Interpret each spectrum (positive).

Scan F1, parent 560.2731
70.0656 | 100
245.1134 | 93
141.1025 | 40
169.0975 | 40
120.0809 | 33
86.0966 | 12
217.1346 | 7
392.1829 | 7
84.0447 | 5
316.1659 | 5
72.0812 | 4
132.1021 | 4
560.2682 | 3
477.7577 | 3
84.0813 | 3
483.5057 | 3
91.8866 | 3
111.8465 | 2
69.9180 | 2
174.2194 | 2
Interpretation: [M+H]+ of C27H37N5O8; probably CC(N)C(=O)N1CCCC1C(=O)NC(Cc1ccccc1)C(=O)N1CCCC1C(=O)NC(CCC(=O)O)C(=O)O or a near isomer. (p = 0.77). tR 4.0 min.
Fragment ions: 560.2682 C27H38N5O8+ precursor; 392.1829 C19H26N3O6+; 316.1659 C17H22N3O3+; 245.1134 C10H17N2O5+; 217.1346 C13H17N2O+; 169.0975 C8H13N2O2+; 141.1025 C7H13N2O+; 120.0809 C8H10N+; 86.0966 C5H12N+; 84.0447 C4H6NO+; 72.0812 C4H10N+; 70.0656 C4H8N+
Candidates for C27H37N5O8 [M+H]+, with the chance of each: 77% CC(N)C(=O)N1CCCC1C(=O)NC(Cc1ccccc1)C(=O)N1CCCC1C(=O)NC(CCC(=O)O)C(=O)O; 23% none of these

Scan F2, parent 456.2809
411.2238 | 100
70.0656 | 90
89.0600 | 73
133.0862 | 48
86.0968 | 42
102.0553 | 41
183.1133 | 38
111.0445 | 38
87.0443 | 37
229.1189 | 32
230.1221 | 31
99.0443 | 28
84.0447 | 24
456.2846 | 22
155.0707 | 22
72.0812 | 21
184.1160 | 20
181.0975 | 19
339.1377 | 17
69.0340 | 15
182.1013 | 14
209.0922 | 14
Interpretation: Ion formula probably C21H38N5O6+. This scan alone may not settle the call. (p = 0.71). tR 4.0 min.
Fragment ions: 456.2846 C21H38N5O6+ precursor; 411.2238 C19H31N4O6+ (loss of C2H7N); 229.1189 C10H17N2O4+; 209.0922 C10H13N2O3+; 183.1133 C9H15N2O2+; 181.0975 C9H13N2O2+; 155.0707 C8H11O3+; 111.0445 C6H7O2+; 102.0553 C4H8NO2+; 99.0443 C5H7O2+; 87.0443 C4H7O2+; 86.0968 C5H12N+; 84.0447 C4H6NO+; 72.0812 C4H10N+; 70.0656 C4H8N+; 69.0340 C4H5O+

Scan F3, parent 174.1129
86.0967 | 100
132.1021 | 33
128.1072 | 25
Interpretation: Tentatively N-acetyl-l-leucine, CC(=O)NC(CC(C)C)C(=O)O or a related isomer (C8H15NO3, [M+H]+). Likely class: Carboxylic acids and derivatives. (p = 0.63). tR 4.0 min.
Fragment ions: 132.1021 C6H14NO2+ (loss of C2H2O); 128.1072 C7H14NO+ (loss of CH2O2); 86.0967 C5H12N+ (loss of C3H4O3)
Candidates for C8H15NO3 [M+H]+, with the chance of each: 63% N-acetyl-l-leucine, CC(=O)NC(CC(C)C)C(=O)O; 6% N-Acetyl-allo-isoleucine, CCC(C)C(NC(C)=O)C(=O)O; 6% N-acetyl-d-norleucine, CCCCC(NC(C)=O)C(=O)O; 25% none of these

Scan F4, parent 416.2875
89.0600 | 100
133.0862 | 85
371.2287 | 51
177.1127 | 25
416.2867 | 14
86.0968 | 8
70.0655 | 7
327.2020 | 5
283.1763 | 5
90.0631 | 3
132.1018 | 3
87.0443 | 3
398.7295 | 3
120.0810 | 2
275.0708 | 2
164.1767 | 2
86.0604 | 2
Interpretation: C18H42NO9+; most likely C18H38O9 as [M+NH4]+. No structure assigned. Likely class: Organooxygen compounds. (p = 0.83). tR 4.1 min.
Fragment ions: 416.2867 C18H42NO9+ precursor; 371.2287 C16H35O9+ (loss of C2H7N); 327.2020 C14H31O8+ (loss of C4H11NO); 283.1763 C12H27O7+; 177.1127 C8H17O4+; 133.0862 C6H13O3+; 89.0600 C4H9O2+
Candidates for C18H38O9 [M+NH4]+, with the chance of each: 41% 3,6,9,12,15,18,21,24-octaoxahexacosan-1-ol, CCOCCOCCOCCOCCOCCOCCOCCOCCO; 59% none of these

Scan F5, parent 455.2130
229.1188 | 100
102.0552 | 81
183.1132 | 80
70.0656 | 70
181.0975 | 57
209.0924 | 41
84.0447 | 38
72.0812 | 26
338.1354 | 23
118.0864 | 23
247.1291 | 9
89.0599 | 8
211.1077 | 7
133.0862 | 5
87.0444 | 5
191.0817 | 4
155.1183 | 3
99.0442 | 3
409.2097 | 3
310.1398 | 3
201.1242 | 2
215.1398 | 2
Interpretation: C20H31N4O8+; most likely C20H30N4O8 as [M+H]+. No structure assigned. Likely class: Polypeptides. (p = 0.87). tR 4.1 min.
Fragment ions: 338.1354 C15H20N3O6+; 247.1291 C10H19N2O5+; 229.1188 C10H17N2O4+; 211.1077 C10H15N2O3+; 209.0924 C10H13N2O3+; 183.1132 C9H15N2O2+; 181.0975 C9H13N2O2+; 133.0862 C6H13O3+; 118.0864 C5H12NO2+; 102.0552 C4H8NO2+; 89.0599 C4H9O2+; 87.0444 C4H7O2+; 84.0447 C4H6NO+; 72.0812 C4H10N+; 70.0656 C4H8N+
Candidates for C20H32N4O9 [M+H-H2O]+, with the chance of each: 10% CC(C)C(NC(=O)C(CCC(=O)O)NC(=O)C1CCCN1C(=O)C(N)CCC(=O)O)C(=O)O (in silico); 90% none of these

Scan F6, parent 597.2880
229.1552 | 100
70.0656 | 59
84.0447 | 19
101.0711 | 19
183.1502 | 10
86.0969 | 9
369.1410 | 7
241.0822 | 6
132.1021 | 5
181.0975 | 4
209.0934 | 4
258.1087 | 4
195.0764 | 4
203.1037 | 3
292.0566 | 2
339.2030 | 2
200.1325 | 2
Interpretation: C26H41N6O10+; most likely C26H40N6O10 as [M+H]+. No structure assigned. (p = 0.82). tR 4.2 min.
Fragment ions: 369.1410 C15H21N4O7+; 241.0822 C10H13N2O5+; 229.1552 C11H21N2O3+; 183.1502 C10H19N2O+; 181.0975 C9H13N2O2+; 132.1021 C6H14NO2+; 101.0711 C4H9N2O+; 86.0969 C5H12N+; 84.0447 C4H6NO+; 70.0656 C4H8N+

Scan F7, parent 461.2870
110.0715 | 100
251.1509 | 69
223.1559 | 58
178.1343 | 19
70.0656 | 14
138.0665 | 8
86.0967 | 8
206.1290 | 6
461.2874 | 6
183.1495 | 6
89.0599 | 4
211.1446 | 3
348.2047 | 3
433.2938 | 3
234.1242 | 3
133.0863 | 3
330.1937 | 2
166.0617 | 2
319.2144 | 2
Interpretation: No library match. Formula: undetermined. Fragments with one fitting formula: 138.0665 C6H8N3O+, 110.0715 C5H8N3+, 86.0967 C5H12N+, 70.0656 C4H8N+. tR 4.2 min.

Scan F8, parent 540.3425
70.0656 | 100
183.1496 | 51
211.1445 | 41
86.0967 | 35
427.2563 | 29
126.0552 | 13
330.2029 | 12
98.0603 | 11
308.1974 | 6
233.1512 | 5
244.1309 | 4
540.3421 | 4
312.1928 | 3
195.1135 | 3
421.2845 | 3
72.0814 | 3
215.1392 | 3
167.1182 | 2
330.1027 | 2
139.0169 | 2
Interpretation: Tentatively CCC(C)C(N)C(=O)N1CCCC1C(=O)N1CCCC1C(=O)NC(CC(C)C)C(=O)NC(C(=O)O)C(C)O or a related isomer (C26H45N5O7, [M+H]+). Likely class: Polypeptides. (p = 0.52). tR 4.2 min.
Fragment ions: 540.3421 C26H46N5O7+ precursor; 427.2563 C20H35N4O6+; 330.2029 C15H28N3O5+; 308.1974 C16H26N3O3+; 211.1445 C11H19N2O2+; 183.1496 C10H19N2O+; 126.0552 C6H8NO2+; 98.0603 C5H8NO+; 86.0967 C5H12N+; 70.0656 C4H8N+
Candidates for C26H45N5O7 [M+H]+, with the chance of each: 28% CCC(C)C(N)C(=O)N1CCCC1C(=O)N1CCCC1C(=O)NC(CC(C)C)C(=O)NC(C(=O)O)C(C)O; 3% CCC(C)C(N)C(=O)N1CCCC1C(=O)N1CCCC1C(=O)NC(C(=O)NC(C(=O)O)C(C)O)C(C)CC (in silico); 3% CC(C)CC(N)C(=O)N1CCCC1C(=O)N1CCCC1C(=O)NC(CC(C)C)C(=O)NC(C(=O)O)C(C)O (in silico); 66% none of these

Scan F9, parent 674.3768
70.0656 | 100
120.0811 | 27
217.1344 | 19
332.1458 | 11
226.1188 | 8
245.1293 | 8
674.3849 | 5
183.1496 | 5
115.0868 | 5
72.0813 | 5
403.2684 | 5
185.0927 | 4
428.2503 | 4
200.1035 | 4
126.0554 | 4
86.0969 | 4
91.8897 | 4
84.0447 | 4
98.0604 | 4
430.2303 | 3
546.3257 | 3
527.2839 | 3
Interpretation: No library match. Formula: undetermined. Fragments with one fitting formula: 120.0811 C8H10N+, 70.0656 C4H8N+. tR 4.2 min.

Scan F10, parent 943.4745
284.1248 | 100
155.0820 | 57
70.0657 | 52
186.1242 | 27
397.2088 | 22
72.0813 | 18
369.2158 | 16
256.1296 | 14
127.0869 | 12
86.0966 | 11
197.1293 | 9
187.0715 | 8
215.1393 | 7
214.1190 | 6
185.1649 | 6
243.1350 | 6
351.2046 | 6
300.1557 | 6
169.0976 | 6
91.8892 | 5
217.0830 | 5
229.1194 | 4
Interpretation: Ion formula probably C40H67N10O16+. (p = 0.74). tR 4.2 min.
Fragment ions: 369.2158 C18H25N8O+; 300.1557 C13H22N3O5+; 284.1248 C12H18N3O5+; 256.1296 C11H18N3O4+; 215.1393 C10H19N2O3+; 214.1190 C9H16N3O3+; 197.1293 C10H17N2O2+; 187.0715 C7H11N2O4+; 186.1242 C8H16N3O2+; 185.1649 C10H21N2O+; 169.0976 C8H13N2O2+; 155.0820 C7H11N2O2+; 127.0869 C6H11N2O+; 86.0966 C5H12N+; 72.0813 C4H10N+; 70.0657 C4H8N+

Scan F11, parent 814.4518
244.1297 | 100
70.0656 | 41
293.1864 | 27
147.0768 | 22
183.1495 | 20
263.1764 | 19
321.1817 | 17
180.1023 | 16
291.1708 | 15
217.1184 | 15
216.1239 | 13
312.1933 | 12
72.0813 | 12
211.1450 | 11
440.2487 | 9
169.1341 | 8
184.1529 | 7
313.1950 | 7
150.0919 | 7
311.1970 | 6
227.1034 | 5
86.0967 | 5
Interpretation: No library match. Formula: undetermined. Fragments with one fitting formula: 169.1341 C9H17N2O+, 150.0919 C9H12NO+, 147.0768 C5H11N2O3+, 72.0813 C4H10N+, 70.0656 C4H8N+. tR 4.2 min.

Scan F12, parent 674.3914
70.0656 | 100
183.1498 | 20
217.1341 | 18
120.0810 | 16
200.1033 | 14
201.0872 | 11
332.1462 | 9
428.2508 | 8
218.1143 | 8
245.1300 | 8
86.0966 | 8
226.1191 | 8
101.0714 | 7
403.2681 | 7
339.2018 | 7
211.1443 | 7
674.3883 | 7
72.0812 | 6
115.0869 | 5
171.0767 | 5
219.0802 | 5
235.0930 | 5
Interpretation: Ion formula probably C33H52N7O8+. This scan alone may not settle the call. (p = 0.77). tR 4.2 min.
Fragment ions: 674.3883 C33H52N7O8+ precursor; 428.2508 C19H34N5O6+; 403.2681 C17H35N6O5+; 339.2018 C15H31O8+; 235.0930 C8H15N2O6+; 226.1191 C10H16N3O3+; 219.0802 C16H11O+; 218.1143 C8H16N3O4+; 217.1341 C13H17N2O+; 211.1443 C11H19N2O2+; 201.0872 C8H13N2O4+; 200.1033 C8H14N3O3+; 183.1498 C10H19N2O+; 171.0767 C7H11N2O3+; 120.0810 C8H10N+; 115.0869 C5H11N2O+; 101.0714 C4H9N2O+; 86.0966 C5H12N+; 72.0812 C4H10N+; 70.0656 C4H8N+

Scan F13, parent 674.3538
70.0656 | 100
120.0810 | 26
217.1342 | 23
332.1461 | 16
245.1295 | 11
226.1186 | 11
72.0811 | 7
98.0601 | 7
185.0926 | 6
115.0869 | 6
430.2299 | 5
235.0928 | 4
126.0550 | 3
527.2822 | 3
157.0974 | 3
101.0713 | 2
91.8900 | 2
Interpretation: Tentatively CC(C)C(NC(=O)C(CO)NC(=O)C(CCC(N)=O)NC(=O)C1CCCN1C(=O)C1CCCN1C(=O)C(N)Cc1ccccc1)C(=O)O or a related isomer (C32H47N7O9, [M+H]+). Likely class: Polypeptides. (p = 0.68). tR 4.3 min.
Fragment ions: 430.2299 C18H32N5O7+; 245.1295 C14H17N2O2+; 235.0928 C8H15N2O6+; 226.1186 C10H16N3O3+; 217.1342 C13H17N2O+; 185.0926 C8H13N2O3+; 120.0810 C8H10N+; 115.0869 C5H11N2O+; 98.0601 C5H8NO+; 72.0811 C4H10N+; 70.0656 C4H8N+
Candidates for C32H47N7O9 [M+H]+, with the chance of each: 68% CC(C)C(NC(=O)C(CO)NC(=O)C(CCC(N)=O)NC(=O)C1CCCN1C(=O)C1CCCN1C(=O)C(N)Cc1ccccc1)C(=O)O; 32% none of these

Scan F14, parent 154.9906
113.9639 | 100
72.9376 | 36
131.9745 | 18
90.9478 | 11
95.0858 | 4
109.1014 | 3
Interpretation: Reads as inorganic or metal-containing ion. (p = 0.80). tR 4.3 min.

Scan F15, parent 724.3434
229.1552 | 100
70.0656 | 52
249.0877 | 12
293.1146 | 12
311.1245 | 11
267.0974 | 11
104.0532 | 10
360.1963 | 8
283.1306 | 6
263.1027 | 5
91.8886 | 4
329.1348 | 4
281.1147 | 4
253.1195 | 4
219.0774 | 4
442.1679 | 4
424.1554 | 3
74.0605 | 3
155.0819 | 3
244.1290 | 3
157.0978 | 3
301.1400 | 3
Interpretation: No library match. Formula candidates: C36H51N3NaO11+, score 0.53. The first would be C36H51N3O11 as [M+Na]+. Assuming C36H51N3NaO11+: fragments: 360.1963 C24H26NO2+, 329.1348 C14H21N2O7+, 311.1245 C14H19N2O6+, 283.1306 C16H20NaO3+, 267.0974 C12H15N2O5+, 263.1027 C13H15N2O4+, 249.0877 C12H13N2O4+, 229.1552 C11H21N2O3+, 70.0656 C4H8N+. tR 4.3 min.

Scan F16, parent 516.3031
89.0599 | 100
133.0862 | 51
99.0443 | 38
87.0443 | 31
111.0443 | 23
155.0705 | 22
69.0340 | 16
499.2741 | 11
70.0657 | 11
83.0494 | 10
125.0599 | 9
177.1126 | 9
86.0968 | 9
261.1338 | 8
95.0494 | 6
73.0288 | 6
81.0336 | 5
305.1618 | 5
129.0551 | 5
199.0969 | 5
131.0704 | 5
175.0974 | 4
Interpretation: Ion formula probably C22H46NO12+. (p = 0.69). tR 4.4 min.
Fragment ions: 499.2741 C22H43O12+ (loss of NH3); 261.1338 C12H21O6+; 199.0969 C10H15O4+; 177.1126 C8H17O4+; 155.0705 C8H11O3+; 133.0862 C6H13O3+; 131.0704 C6H11O3+; 129.0551 C6H9O3+; 125.0599 C7H9O2+; 111.0443 C6H7O2+; 99.0443 C5H7O2+; 95.0494 C6H7O+; 89.0599 C4H9O2+; 87.0443 C4H7O2+; 83.0494 C5H7O+; 81.0336 C5H5O+; 73.0288 C3H5O2+; 69.0340 C4H5O+
Candidates for C22H42O12 [M+NH4]+, with the chance of each: 28% OCCOCCOCCOCCOC1COC2C(OCCOCCOCCOCCO)COC12; 6% O=C(CCCCC(=O)OCCOCCOCCOCCO)OCCOCCOCCOCCO; 3% OCCOCCOCCOCCOCCOC1COC2C(OCCOCCOCCO)COC12 (in silico); 63% none of these

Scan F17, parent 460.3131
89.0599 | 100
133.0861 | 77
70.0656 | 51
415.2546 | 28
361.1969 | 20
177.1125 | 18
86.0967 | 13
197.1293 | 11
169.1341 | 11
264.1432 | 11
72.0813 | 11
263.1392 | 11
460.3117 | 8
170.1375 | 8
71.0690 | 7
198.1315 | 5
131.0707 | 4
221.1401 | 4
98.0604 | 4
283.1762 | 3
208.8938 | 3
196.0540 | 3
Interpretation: Ion formula probably C20H46NO10+. (p = 0.88). tR 4.4 min.
Fragment ions: 460.3117 C20H46NO10+ precursor; 415.2546 C18H39O10+ (loss of C2H7N); 177.1125 C8H17O4+; 133.0861 C6H13O3+; 131.0707 C6H11O3+; 89.0599 C4H9O2+

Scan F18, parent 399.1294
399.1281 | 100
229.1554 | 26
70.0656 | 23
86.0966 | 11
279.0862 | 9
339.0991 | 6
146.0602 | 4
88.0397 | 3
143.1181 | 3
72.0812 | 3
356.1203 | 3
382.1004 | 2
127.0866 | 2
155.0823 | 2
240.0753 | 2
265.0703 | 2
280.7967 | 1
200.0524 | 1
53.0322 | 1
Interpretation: Composition C17H20N4NaO6+; not identified further. Likely class: Pteridines and derivatives. (p = 0.97). tR 4.4 min.
Fragment ions: 399.1281 C17H20N4NaO6+ precursor; 382.1004 C17H17N3NaO6+ (loss of NH3); 240.0753 C11H11N3NaO2+; 155.0823 C7H11N2O2+; 146.0602 C9H8NO+; 143.1181 C7H15N2O+; 127.0866 C6H11N2O+; 88.0397 C3H6NO2+; 86.0966 C5H12N+; 72.0812 C4H10N+; 70.0656 C4H8N+

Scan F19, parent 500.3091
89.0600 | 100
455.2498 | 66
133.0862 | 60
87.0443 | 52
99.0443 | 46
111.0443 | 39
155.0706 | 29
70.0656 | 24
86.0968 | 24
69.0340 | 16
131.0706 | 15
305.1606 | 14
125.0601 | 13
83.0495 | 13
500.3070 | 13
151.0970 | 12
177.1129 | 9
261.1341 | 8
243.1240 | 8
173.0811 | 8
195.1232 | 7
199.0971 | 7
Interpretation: Ion formula probably C22H46NO11+. (p = 0.64). tR 4.4 min.
Fragment ions: 500.3070 C22H46NO11+ precursor; 455.2498 C20H39O11+ (loss of C2H7N); 261.1341 C12H21O6+; 243.1240 C12H19O5+; 199.0971 C10H15O4+; 195.1232 C8H19O5+; 177.1129 C8H17O4+; 173.0811 C8H13O4+; 155.0706 C8H11O3+; 151.0970 C6H15O4+; 133.0862 C6H13O3+; 131.0706 C6H11O3+; 125.0601 C7H9O2+; 111.0443 C6H7O2+; 99.0443 C5H7O2+; 89.0600 C4H9O2+; 87.0443 C4H7O2+; 83.0495 C5H7O+; 69.0340 C4H5O+

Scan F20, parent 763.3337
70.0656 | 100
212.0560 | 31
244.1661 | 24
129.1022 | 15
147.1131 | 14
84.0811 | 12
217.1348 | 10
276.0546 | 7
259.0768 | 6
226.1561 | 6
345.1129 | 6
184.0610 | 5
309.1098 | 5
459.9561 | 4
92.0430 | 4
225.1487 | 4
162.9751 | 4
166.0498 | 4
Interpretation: C35H51N6O11S+; most likely C35H50N6O11S as [M+H]+. No structure assigned. (p = 0.85). tR 4.4 min.
Fragment ions: 309.1098 C15H13N6O2+; 244.1661 C11H22N3O3+; 226.1561 C11H20N3O2+; 217.1348 C13H17N2O+; 212.0560 C9H10NO5+; 184.0610 C8H10NO4+; 147.1131 C6H15N2O2+; 129.1022 C6H13N2O+; 84.0811 C5H10N+; 70.0656 C4H8N+

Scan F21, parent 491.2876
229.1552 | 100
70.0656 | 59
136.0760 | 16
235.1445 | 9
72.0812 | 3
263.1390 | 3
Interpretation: Ion formula probably C25H39N4O6+. (p = 0.89). tR 4.4 min.
Fragment ions: 235.1445 C13H19N2O2+; 229.1552 C11H21N2O3+; 136.0760 C8H10NO+; 70.0656 C4H8N+

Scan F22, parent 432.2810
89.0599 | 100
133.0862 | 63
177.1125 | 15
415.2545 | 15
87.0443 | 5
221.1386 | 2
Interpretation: Likely Nonaethylene glycol, OCCOCCOCCOCCOCCOCCOCCOCCOCCO (C18H38O10, [M+NH4]+). Likely class: Organooxygen compounds. (p = 0.88). tR 4.4 min.
Fragment ions: 415.2545 C18H39O10+ (loss of NH3); 177.1125 C8H17O4+ from *CCOCCOCCOCCO; 133.0862 C6H13O3+ from *CCOCCOCCO; 89.0599 C4H9O2+ from *CCOCCO; 87.0443 C4H7O2+
Candidates for C18H38O10 [M+NH4]+, with the chance of each: 88% Nonaethylene glycol, OCCOCCOCCOCCOCCOCCOCCOCCOCCO; 12% none of these

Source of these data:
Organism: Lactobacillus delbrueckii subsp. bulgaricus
Mass spectrometer: Q Exactive
Extract: methanol-water (1:1)
Method: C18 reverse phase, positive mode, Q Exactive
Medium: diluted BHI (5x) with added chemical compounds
Setting: anaerobic culture
Time: 48 h
Dataset: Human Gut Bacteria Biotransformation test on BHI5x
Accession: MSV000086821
